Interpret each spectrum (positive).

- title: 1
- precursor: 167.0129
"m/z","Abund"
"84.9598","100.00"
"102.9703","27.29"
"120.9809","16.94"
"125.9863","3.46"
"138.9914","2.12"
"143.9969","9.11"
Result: Likely inorganic or metal-containing ion. Confidence 0.80. Elutes at 259 s.

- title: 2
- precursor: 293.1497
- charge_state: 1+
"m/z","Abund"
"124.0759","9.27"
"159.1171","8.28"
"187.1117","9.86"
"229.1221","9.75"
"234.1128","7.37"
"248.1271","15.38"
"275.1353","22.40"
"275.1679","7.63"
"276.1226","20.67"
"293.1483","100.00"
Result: The ion is C15H21N2O4+. Confidence 0.99. Elutes at 266 s.
Chance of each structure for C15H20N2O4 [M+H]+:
0.17 Bripiodionen, CC(C)C1OC(=C2C(=O)C(CC(N)=O)N=C2O)C=CC1C
0.12 Epiderstatin, CC1CC(C)C(O)=NC1=CC(=O)CC1CC(=O)N=C(O)C1
0.03 CC1CC(C)C(O)=C(C(=N)CC2CC(=O)NC(=O)C2)C1=O
0.68 something else
Fragment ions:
m/z 124.0759 C7H10NO+ loss of C8H11NO3
m/z 159.1171 C12H15+ loss of C3H6N2O4
m/z 187.1117 C13H15O+ loss of C2H6N2O3
m/z 234.1128 C13H16NO3+ loss of C2H5NO
m/z 276.1226 C15H18NO4+ loss of NH3
m/z 293.1483 precursor

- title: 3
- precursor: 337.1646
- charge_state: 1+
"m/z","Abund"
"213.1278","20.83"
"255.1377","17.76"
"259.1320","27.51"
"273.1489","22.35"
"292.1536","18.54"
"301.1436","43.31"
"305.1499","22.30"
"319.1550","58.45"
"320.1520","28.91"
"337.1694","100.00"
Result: Neutral losses: H2O to 319.1550, 2 H2O to 301.1436, CH2O2 + H2O to 273.1489. Formula: undetermined. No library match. Elutes at 267 s.

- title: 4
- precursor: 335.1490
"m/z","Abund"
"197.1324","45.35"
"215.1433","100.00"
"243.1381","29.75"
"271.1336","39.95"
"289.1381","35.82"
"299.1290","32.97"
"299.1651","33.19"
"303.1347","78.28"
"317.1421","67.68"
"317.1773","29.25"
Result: Neutral losses: 2 H2O to 299.1290, CH2O2 + H2O to 271.1336. Formula: undetermined. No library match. Elutes at 272 s.

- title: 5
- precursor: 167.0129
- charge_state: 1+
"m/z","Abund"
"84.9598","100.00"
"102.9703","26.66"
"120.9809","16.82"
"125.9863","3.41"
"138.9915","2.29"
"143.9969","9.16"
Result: Likely inorganic or metal-containing ion. Confidence 0.80. Elutes at 253 s.

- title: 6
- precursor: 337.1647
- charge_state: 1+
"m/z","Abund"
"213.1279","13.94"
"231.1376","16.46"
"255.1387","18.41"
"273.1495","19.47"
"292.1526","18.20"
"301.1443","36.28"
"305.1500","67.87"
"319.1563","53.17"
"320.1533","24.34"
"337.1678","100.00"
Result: Neutral losses: 2 H2O to 301.1443, CH2O2 + H2O to 273.1495. Formula: undetermined. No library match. Elutes at 260 s.

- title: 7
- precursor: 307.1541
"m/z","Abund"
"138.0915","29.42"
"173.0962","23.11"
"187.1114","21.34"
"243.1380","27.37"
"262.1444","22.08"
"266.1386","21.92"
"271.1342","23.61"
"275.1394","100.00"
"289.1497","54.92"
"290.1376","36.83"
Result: Neutral losses: 2 H2O to 271.1342, CH2O2 + H2O to 243.1380. Small ions: 138.0915 C8H12NO+. Formula: undetermined. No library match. Elutes at 264 s.

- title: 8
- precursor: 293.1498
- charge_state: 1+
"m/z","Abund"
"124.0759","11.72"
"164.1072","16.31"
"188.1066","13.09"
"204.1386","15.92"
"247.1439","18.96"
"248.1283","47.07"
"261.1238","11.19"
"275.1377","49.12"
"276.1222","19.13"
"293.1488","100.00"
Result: Likely formula C15H20N2O4 ([M+H]+, ion C15H21N2O4+). Confidence 0.73. Elutes at 260 s.
Chance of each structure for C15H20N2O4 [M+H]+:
0.17 Bripiodionen, CC(C)C1OC(=C2C(=O)C(CC(N)=O)N=C2O)C=CC1C
0.09 Epiderstatin, CC1CC(C)C(O)=NC1=CC(=O)CC1CC(=O)N=C(O)C1
0.74 something else
Fragment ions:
m/z 124.0759 C7H10NO+ loss of C8H11NO3
m/z 164.1072 C10H14NO+ loss of C5H7NO3
m/z 188.1066 C12H14NO+ loss of C3H7NO3
m/z 204.1386 C13H18NO+ loss of C2H3NO3
m/z 247.1439 C14H19N2O2+ loss of CH2O2
m/z 248.1283 C14H18NO3+ loss of CH3NO
m/z 261.1238 C14H17N2O3+ loss of CH4O
m/z 276.1222 C15H18NO4+ loss of NH3
m/z 293.1488 precursor

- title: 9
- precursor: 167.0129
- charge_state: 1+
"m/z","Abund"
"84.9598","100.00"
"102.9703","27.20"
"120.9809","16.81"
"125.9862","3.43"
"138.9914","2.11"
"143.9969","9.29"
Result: Likely inorganic or metal-containing ion. Confidence 0.80. Elutes at 248 s.

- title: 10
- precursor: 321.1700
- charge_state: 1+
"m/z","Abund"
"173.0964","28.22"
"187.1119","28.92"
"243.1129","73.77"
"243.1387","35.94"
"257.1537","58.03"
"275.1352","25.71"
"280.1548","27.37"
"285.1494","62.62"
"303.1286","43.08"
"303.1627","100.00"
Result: Neutral losses: 2 H2O to 285.1494, CH2O2 + H2O to 257.1537. Formula: undetermined. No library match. Elutes at 261 s.

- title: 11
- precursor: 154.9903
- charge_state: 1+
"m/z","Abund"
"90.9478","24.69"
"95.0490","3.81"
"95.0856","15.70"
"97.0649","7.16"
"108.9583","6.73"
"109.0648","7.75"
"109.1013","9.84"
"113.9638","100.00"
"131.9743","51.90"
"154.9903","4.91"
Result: Probably not a sample metabolite as such: iron adduct ion, FeC4H7N2O+. Confidence 0.92. Elutes at 247 s.

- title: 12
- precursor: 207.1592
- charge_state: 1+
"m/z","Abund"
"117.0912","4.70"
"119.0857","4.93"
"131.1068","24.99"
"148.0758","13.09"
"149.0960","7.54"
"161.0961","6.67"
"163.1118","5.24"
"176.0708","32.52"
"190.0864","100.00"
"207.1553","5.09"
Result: Tentative composition C10H23O4+. Some main peaks are unassigned, so the spectrum may be mixed. Elutes at 273 s.

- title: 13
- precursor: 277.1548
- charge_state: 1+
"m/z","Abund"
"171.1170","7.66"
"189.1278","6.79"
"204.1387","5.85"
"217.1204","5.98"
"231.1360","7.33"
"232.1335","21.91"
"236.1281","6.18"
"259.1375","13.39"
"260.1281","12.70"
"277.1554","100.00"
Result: Tentative composition C15H21N2O3+. Confidence 0.59. Elutes at 265 s.
Fragment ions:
m/z 171.1170 C13H15+ loss of C2H6N2O3
m/z 189.1278 C13H17O+ loss of C2H4N2O2
m/z 204.1387 C13H18NO+ loss of C2H3NO2
m/z 232.1335 C14H18NO2+ loss of CH3NO
m/z 236.1281 C13H18NO3+ loss of C2H3N
m/z 260.1281 C15H18NO3+ loss of NH3
m/z 277.1554 precursor

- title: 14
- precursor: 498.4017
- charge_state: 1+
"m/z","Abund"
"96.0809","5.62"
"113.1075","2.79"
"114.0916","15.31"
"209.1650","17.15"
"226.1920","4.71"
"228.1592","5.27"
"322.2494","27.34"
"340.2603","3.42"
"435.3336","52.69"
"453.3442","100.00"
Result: Neutral losses: C2H7N to 453.3442. Small ions: 114.0916 C6H12NO+, 96.0809 C6H10N+. Formula: undetermined. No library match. Elutes at 268 s.

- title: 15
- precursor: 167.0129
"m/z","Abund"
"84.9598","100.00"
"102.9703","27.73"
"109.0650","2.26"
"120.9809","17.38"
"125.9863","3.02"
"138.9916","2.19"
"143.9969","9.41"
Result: Likely inorganic or metal-containing ion. Confidence 0.80. Elutes at 265 s.

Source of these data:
Source given for the study: environmental samples
Acquired on: Q Exactive
Method: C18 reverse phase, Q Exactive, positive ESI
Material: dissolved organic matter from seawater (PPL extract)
Extract: solid phase extraction (PPL), methanol
Dataset: Lab ETNP 2017 and 2018
